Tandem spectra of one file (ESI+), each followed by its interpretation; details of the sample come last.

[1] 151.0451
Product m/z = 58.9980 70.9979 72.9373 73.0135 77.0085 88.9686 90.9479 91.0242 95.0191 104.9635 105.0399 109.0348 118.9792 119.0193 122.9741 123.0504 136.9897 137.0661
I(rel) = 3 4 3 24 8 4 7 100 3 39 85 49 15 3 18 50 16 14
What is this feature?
Losses from the precursor: CO to 123.0504, C2H2O to 109.0348, CH2O2 to 105.0399, C2H4O2 to 91.0242. tR 24.0 min.

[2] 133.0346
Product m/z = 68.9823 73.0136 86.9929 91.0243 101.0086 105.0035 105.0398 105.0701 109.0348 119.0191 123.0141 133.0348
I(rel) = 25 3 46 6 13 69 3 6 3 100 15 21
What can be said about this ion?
Likely magnesium adduct ion: MgC3H9O4+. (p = 0.97). tR 23.9 min.

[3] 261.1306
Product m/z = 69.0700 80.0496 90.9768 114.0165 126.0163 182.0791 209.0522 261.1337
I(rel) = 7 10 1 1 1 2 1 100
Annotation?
Fragments with one fitting formula: 80.0496 C5H6N+, 69.0700 C5H9+. tR 24.0 min.

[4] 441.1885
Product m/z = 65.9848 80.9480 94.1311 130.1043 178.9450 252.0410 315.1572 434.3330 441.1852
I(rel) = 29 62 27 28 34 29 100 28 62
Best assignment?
Ion formula C23H30NaO7+; adduct and structure open. This scan alone may not settle the call. tR 24.0 min.

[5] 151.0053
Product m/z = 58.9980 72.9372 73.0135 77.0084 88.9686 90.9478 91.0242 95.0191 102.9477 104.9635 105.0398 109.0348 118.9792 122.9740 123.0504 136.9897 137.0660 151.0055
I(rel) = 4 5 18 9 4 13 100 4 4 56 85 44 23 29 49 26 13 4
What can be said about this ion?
Losses from the precursor: C2H4 to 122.9740, CH4O to 118.9792, C2H6O to 104.9635. tR 23.8 min.

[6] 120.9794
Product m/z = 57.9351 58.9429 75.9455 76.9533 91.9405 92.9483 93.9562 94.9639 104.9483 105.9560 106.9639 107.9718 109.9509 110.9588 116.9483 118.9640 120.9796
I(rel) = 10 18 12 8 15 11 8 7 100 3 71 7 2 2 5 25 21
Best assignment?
Reads as inorganic or metal-containing ion. (p = 0.80). tR 24.0 min.

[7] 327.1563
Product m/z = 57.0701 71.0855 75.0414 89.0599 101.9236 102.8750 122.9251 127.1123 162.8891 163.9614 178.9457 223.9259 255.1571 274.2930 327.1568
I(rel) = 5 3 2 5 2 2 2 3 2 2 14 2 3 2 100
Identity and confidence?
Ion formula probably C18H24NaO4+. This scan alone may not settle the call. tR 23.9 min.

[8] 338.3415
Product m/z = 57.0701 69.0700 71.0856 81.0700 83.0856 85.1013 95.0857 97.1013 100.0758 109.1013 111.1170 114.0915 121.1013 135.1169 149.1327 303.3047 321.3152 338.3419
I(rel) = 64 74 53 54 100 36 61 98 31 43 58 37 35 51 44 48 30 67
ann = [C4H9+] [C5H9+] [C5H11+] [C6H9+] [C6H11+] [C6H13+] [C7H11+] [C7H13+] [C5H10NO+] [C8H13+] [C8H15+] [C6H12NO+] [C9H13+] [C10H15+] [C11H17+] [C22H39+] [C22H41O+] [C22H44NO+ (precursor)]
Identity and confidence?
C22H44NO+; most likely C22H43NO as [M+H]+. No structure assigned. Likely class: Fatty Acyls. (p = 0.95). tR 24.0 min.

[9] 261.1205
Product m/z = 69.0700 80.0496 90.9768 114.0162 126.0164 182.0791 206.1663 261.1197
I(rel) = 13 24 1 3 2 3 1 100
ann = [C5H9+] [C5H6N+] - [C2H3F3NO+] [C3H3F3NO+] [C7H11F3NO+] - [C12H16F3N2O+ (precursor)]
What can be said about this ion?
C12H16F3N2O+; most likely C12H16F3N2O as [M]+. No structure assigned. (p = 0.81). tR 23.7 min.
Possible structures for C12H16F3N2O [M]+ (probability): O=C(NCCCCC[n+]1ccccc1)C(F)(F)F (in silico): 21%; not listed: 79%

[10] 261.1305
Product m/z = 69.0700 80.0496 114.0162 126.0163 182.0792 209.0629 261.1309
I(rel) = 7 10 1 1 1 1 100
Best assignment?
Fragments with one fitting formula: 80.0496 C5H6N+, 69.0700 C5H9+. tR 23.8 min.

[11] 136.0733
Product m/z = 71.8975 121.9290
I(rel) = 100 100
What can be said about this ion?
Ion formula probably C6H11NNaO+. This scan alone may not settle the call. tR 23.8 min.

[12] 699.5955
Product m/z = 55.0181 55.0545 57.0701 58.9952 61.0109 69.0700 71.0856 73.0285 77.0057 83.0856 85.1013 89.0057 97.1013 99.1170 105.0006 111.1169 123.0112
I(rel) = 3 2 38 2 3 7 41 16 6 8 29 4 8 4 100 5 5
ann = - - [C4H9+] - - [C5H9+] [C5H11+] [C3H5O2+] [C2H5OS+] [C6H11+] [C6H13+] - [C7H13+] - [C3H5O2S+] [C8H15+] [C3H7O3S+]
Best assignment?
Ion formula probably C42H83O5S+. (p = 0.72). tR 24.0 min.

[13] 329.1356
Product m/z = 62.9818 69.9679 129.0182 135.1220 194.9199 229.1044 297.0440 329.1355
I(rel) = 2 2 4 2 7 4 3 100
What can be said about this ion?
Ion formula probably C17H22NaO5+. This scan alone may not settle the call. tR 23.9 min.

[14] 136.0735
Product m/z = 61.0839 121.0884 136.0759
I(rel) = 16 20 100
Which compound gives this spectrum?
Ion formula probably C6H11NNaO+. This scan alone may not settle the call. tR 24.0 min.

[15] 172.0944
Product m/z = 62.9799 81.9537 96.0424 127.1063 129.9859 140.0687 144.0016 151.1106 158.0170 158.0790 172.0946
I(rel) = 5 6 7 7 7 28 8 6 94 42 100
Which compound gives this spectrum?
Likely magnesium adduct ion: MgC7H16O3+. (p = 0.76). tR 23.9 min.

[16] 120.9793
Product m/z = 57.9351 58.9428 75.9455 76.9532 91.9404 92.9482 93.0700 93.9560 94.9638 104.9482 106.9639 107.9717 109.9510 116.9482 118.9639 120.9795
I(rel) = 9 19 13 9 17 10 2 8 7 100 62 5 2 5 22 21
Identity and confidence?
Reads as inorganic or metal-containing ion. (p = 0.80). tR 23.8 min.

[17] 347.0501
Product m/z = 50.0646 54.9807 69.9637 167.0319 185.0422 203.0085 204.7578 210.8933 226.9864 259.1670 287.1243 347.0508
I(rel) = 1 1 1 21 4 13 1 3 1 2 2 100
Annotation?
Tentative formulas, best first: C11H17NaO9P+, score 0.13. tR 24.0 min.

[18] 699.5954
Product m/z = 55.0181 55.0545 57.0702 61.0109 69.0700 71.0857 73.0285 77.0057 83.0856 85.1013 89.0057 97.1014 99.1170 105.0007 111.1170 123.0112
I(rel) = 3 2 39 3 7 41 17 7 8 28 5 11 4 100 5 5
ann = - - [C4H9+] - [C5H9+] [C5H11+] [C3H5O2+] [C2H5OS+] [C6H11+] [C6H13+] [C3H5OS+] [C7H13+] - [C3H5O2S+] [C8H15+] [C3H7O3S+]
What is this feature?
Ion formula probably C42H83O5S+. (p = 0.72). tR 23.8 min.

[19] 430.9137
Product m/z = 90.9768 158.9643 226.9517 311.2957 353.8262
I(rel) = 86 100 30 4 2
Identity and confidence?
Likely salt cluster ion: C6H6O12Na7+. (p = 0.84). tR 23.8 min.

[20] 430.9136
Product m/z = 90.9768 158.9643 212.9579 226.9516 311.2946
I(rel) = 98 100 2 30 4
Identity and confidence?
Likely salt cluster ion: C6H6O12Na7+. (p = 0.84). tR 24.0 min.

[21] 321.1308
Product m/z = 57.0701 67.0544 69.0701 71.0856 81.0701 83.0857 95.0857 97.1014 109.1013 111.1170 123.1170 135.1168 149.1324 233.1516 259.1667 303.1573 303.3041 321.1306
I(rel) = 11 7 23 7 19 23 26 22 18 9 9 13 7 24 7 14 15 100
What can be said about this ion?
Fragments with one fitting formula: 149.1324 C11H17+, 135.1168 C10H15+, 123.1170 C9H15+, 111.1170 C8H15+, 109.1013 C8H13+, 97.1014 C7H13+, 95.0857 C7H11+, 83.0857 C6H11+, 81.0701 C6H9+, 71.0856 C5H11+, 69.0701 C5H9+, 67.0544 C5H7+, 57.0701 C4H9+. Tentative formulas, best first: C15H22NaO6+, score 0.10. tR 23.9 min.

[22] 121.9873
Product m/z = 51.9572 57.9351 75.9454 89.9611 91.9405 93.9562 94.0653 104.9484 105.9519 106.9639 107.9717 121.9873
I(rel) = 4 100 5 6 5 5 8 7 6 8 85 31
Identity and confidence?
Reads as inorganic or metal-containing ion. (p = 0.80). tR 23.9 min.

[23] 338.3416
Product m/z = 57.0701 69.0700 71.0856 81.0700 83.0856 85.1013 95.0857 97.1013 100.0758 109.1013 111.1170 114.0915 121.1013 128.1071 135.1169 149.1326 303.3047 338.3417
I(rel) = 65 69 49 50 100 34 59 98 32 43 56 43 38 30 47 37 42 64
ann = [C4H9+] [C5H9+] [C5H11+] [C6H9+] [C6H11+] [C6H13+] [C7H11+] [C7H13+] [C5H10NO+] [C8H13+] [C8H15+] [C6H12NO+] [C9H13+] [C7H14NO+] [C10H15+] [C11H17+] [C22H39+] [C22H44NO+ (precursor)]
What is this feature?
C22H44NO+; most likely C22H43NO as [M+H]+. No structure assigned. Likely class: Fatty Acyls. (p = 0.96). tR 23.8 min.

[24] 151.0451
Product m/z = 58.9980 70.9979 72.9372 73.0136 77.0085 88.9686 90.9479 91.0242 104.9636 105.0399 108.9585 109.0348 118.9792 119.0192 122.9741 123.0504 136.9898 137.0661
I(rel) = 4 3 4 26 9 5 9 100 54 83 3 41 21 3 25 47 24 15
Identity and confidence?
Losses from the precursor: CO to 123.0504, C2H2O to 109.0348, CH2O2 to 105.0399, C2H4O2 to 91.0242. tR 23.9 min.

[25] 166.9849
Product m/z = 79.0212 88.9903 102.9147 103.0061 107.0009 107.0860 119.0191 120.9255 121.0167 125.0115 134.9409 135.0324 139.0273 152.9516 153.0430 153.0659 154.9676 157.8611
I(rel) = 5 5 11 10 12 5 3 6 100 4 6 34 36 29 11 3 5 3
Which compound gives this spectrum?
Reads as inorganic or metal-containing ion. This scan alone may not settle the call. (p = 0.77). tR 23.9 min.

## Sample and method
Instrument: Q Exactive HF
Method: LC-HRMS Q Exactive HF, positive mode
Setting: river, Luxembourg monitoring
Extract: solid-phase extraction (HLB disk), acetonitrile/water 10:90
Material: river surface water
Dataset: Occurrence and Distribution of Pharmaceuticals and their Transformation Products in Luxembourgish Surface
